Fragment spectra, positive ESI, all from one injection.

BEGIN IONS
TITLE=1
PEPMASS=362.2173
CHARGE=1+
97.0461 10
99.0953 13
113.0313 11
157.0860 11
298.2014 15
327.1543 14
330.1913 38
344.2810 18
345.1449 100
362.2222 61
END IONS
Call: Mass differences fit CH4O to 330.1913, CH2O2 + H2O to 298.2014. Low-mass fragments fit 157.0860 C8H13O3+. It comes off at 143 s.

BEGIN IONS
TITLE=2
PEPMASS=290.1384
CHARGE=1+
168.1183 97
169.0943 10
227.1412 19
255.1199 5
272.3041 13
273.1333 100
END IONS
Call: Tentative composition C16H20NO4+. This scan alone may not settle the call. It comes off at 148 s.

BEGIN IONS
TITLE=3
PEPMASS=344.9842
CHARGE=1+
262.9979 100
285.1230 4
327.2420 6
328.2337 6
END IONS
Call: Tentative formulas, best first: C11H9N2O7S2+, score 0.15. It comes off at 156 s.

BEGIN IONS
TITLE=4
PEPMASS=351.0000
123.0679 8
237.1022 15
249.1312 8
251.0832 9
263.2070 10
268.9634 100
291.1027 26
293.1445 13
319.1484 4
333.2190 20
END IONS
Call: Probably not a sample metabolite as such: salt cluster ion, C8H12O8Na5+. This scan alone may not settle the call. Confidence 0.83. It comes off at 158 s.

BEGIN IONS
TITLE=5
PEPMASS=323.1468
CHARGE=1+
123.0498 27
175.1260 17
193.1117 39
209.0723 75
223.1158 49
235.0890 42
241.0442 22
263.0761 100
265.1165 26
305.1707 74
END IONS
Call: Tentative composition C15H24NaO6+. This scan alone may not settle the call. It comes off at 159 s.

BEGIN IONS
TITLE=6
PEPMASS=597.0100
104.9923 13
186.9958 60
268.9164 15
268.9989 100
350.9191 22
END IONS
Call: Probably not a sample metabolite as such: salt cluster ion, C14H21O14Na8+. Confidence 0.94. It comes off at 160 s.

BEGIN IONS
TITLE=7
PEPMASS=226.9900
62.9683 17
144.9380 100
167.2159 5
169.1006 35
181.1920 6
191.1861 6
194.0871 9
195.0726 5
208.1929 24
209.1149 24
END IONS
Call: Likely inorganic or metal-containing ion. This scan alone may not settle the call. Confidence 0.78. It comes off at 162 s.

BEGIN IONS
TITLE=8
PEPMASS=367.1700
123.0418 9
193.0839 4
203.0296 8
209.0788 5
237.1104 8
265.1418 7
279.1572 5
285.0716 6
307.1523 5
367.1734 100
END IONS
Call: Ion C17H28NaO7+, likely [M+Na]+ of C17H28O7; structure open. Confidence 0.83. It comes off at 163 s.

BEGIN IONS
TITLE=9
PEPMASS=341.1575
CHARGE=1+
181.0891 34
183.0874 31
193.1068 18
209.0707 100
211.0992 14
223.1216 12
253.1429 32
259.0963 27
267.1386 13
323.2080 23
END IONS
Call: Tentative composition C15H26NaO7+. This scan alone may not settle the call. It comes off at 165 s.

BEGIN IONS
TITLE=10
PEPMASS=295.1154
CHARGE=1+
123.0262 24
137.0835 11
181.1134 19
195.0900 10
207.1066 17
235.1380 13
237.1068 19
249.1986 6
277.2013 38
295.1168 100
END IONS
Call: Tentative composition C13H20NaO6+. This ion alone may not settle the call. It comes off at 166 s.

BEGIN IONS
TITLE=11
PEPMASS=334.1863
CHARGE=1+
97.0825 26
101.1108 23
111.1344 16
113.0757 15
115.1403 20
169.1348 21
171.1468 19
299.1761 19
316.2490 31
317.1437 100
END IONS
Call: Ion formula C15H28NO7+; adduct and structure open. This scan alone may not settle the call. Some main peaks are unassigned, so the spectrum may be mixed. It comes off at 171 s.

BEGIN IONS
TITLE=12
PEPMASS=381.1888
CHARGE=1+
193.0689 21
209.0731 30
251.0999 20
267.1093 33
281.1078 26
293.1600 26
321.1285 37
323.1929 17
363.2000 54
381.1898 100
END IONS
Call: Tentative composition C18H30NaO7+. This scan alone may not settle the call. It comes off at 172 s.

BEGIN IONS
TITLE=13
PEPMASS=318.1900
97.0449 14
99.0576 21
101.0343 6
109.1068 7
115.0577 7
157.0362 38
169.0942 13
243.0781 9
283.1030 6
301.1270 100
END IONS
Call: Ion formula C15H28NO6+; adduct and structure open. This scan alone may not settle the call. Some main peaks are unassigned, so the spectrum may be mixed. It comes off at 173 s.

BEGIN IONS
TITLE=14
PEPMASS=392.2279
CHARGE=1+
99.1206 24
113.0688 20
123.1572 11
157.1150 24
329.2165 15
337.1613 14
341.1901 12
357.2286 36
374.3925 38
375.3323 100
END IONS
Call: Tentative composition C19H30N5O4+. This scan alone may not settle the call. It comes off at 176 s.

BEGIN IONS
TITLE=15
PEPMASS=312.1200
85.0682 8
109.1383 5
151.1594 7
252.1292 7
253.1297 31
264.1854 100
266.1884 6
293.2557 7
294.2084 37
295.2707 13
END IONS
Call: Ion formula C16H19NNaO4+; adduct and structure open. This ion alone may not settle the call. It comes off at 176 s.

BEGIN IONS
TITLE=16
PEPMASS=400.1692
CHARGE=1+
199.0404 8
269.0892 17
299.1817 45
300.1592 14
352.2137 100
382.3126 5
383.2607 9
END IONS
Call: Ion formula C21H26N3O3S+; adduct and structure open. This scan alone may not settle the call. It comes off at 179 s.

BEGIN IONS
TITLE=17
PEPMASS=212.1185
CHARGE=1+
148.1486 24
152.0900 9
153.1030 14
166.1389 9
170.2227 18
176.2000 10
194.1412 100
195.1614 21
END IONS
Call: Tentative composition C13H14N3+. This scan alone may not settle the call. Some main peaks are unassigned, so the spectrum may be mixed. It comes off at 179 s.

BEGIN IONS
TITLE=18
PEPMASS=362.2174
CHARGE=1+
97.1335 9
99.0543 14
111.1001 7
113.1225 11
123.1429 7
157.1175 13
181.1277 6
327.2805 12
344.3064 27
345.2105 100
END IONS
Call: Ion formula C17H32NO7+; adduct and structure open. This scan alone may not settle the call. Some main peaks are unassigned, so the spectrum may be mixed. It comes off at 186 s.

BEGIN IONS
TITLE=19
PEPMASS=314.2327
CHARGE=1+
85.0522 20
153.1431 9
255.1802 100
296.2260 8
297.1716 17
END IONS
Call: Ion formula C17H32NO4+; adduct and structure open. This scan alone may not settle the call. It comes off at 190 s.

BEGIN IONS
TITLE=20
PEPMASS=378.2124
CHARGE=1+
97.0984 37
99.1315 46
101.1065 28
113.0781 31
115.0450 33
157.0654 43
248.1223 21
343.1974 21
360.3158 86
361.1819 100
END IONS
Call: Tentative composition C17H32NO8+. This scan alone may not settle the call. It comes off at 194 s.

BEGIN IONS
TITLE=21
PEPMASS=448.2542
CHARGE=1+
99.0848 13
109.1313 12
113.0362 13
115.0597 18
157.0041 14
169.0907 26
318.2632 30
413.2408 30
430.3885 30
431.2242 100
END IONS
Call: Unassigned. It comes off at 202 s.

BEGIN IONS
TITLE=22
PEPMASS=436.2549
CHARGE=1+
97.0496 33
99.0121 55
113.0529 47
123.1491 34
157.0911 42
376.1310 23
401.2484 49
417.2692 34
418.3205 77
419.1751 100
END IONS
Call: Tentative composition C20H38NO9+. This scan alone may not settle the call. It comes off at 203 s.

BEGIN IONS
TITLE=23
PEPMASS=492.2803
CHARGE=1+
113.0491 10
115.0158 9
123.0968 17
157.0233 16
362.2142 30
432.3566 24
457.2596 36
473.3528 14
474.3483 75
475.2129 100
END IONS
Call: Ion formula C23H42NO10+; adduct and structure open. This scan alone may not settle the call. It comes off at 203 s.

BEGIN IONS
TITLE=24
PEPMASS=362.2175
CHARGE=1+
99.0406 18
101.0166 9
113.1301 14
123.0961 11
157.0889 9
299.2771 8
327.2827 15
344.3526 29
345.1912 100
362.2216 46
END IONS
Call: Ion C17H32NO7+, likely [M+NH4]+ of C17H28O7; structure open. This scan alone may not settle the call. Confidence 0.75. It comes off at 207 s.

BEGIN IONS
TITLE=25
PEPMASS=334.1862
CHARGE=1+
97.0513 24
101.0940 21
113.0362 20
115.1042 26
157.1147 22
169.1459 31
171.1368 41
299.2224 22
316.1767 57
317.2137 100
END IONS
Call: Ion formula C15H28NO7+; adduct and structure open. This scan alone may not settle the call. It comes off at 207 s.

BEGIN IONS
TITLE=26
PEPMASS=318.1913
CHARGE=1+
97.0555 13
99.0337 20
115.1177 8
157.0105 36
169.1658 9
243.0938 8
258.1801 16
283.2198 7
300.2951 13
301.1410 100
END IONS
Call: Ion formula C15H28NO6+; adduct and structure open. This scan alone may not settle the call. Some main peaks are unassigned, so the spectrum may be mixed. It comes off at 208 s.

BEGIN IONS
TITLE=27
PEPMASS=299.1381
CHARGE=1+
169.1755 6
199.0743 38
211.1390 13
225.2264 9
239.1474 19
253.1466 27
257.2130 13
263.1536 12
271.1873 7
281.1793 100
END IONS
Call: Tentative composition C17H19N2O3+. This scan alone may not settle the call. It comes off at 215 s.

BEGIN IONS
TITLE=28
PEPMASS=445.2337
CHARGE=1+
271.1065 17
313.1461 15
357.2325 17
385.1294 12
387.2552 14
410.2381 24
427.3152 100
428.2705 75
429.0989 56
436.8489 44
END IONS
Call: Tentative composition C24H33N2O6+. This scan alone may not settle the call. Some main peaks are unassigned, so the spectrum may be mixed. It comes off at 219 s.

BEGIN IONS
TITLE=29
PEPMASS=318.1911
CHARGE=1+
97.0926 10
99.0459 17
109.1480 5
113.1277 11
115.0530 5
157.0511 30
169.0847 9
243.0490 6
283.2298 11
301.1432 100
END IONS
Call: Tentative composition C15H28NO6+. This scan alone may not settle the call. Some main peaks are unassigned, so the spectrum may be mixed. It comes off at 230 s.

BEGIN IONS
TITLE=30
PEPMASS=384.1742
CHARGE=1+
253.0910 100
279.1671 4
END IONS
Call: Ion C21H26N3O2S+, likely [M+H]+ of C21H25N3O2S; structure open. Confidence 0.76. It comes off at 231 s.
Candidates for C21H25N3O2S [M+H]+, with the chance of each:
- Quetiapine, OCCOCCN1CCN(C2=Nc3ccccc3Sc3ccccc32)CC1, p=0.11
- not listed, p=0.89

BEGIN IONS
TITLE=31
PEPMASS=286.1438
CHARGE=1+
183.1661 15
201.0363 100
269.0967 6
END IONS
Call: Tentative composition C17H20NO3+. It comes off at 233 s.

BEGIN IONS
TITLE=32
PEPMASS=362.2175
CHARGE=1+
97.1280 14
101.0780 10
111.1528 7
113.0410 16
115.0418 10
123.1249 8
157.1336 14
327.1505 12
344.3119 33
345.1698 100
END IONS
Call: Ion formula C17H32NO7+; adduct and structure open. This scan alone may not settle the call. Some main peaks are unassigned, so the spectrum may be mixed. It comes off at 233 s.

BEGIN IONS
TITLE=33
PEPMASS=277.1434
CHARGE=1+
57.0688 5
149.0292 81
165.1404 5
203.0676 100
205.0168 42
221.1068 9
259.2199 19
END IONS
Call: Ion formula C16H21O4+; adduct and structure open. This scan alone may not settle the call. Some main peaks are unassigned, so the spectrum may be mixed. It comes off at 234 s.

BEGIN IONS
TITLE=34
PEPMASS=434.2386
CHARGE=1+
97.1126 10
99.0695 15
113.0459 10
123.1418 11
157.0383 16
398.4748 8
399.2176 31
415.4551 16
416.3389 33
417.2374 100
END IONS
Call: Tentative composition C20H36NO9+. This scan alone may not settle the call. It comes off at 235 s.

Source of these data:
Instrument: LTQ Velos ETD
Preparation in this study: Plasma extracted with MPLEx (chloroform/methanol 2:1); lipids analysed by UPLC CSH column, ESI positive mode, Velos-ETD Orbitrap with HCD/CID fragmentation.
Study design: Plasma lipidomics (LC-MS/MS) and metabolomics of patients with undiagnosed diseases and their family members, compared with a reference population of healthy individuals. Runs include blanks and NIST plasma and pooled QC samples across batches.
Method: LC-MS/MS lipidomics, positive mode
Run type: pooled QC
Data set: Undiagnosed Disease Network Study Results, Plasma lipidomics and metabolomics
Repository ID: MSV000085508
